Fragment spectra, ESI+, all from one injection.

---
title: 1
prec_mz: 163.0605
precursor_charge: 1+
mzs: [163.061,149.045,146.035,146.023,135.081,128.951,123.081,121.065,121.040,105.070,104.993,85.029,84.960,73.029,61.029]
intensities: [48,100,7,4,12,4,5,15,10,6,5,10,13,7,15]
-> Ion formula C6H11O5+; adduct and structure open. This scan alone may not settle the call. Retention time: 1.0 min.
Peak assignments: m/z 61.029 C2H5O2+; m/z 73.029 C3H5O2+ (C3H6O3 lost); m/z 85.029 C4H5O2+ (C2H6O3 lost); m/z 149.045 C5H9O5+ (CH2 lost); m/z 163.061 precursor

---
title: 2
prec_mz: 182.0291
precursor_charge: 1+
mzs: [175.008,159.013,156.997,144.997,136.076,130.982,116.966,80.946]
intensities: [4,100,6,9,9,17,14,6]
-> Likely inorganic or metal-containing ion. This scan alone may not settle the call. Retention time: 1.1 min.

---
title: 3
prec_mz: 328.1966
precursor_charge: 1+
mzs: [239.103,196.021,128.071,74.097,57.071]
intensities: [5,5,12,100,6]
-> Low-mass fragments fit 128.071 C6H10NO2+, 74.097 C4H12N+. Candidate ion formulas, none certain: C13H30NO8+ 0.58. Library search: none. Retention time: 1.0 min.

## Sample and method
Organism: Nostoc sp. PCC 7120
Instrument: Q Exactive HF
Preparation in this study: Supernatant SPE or methanol-water (4:1) cell pellet extraction; Kinetex C18 micro-flow column, positive ESI, data-dependent MS/MS on Q Exactive HF.
Run details: extract: solid-phase extraction of supernatant; material: culture supernatant (SPE); method: C18 reverse phase, positive ESI, Q Exactive HF
Title: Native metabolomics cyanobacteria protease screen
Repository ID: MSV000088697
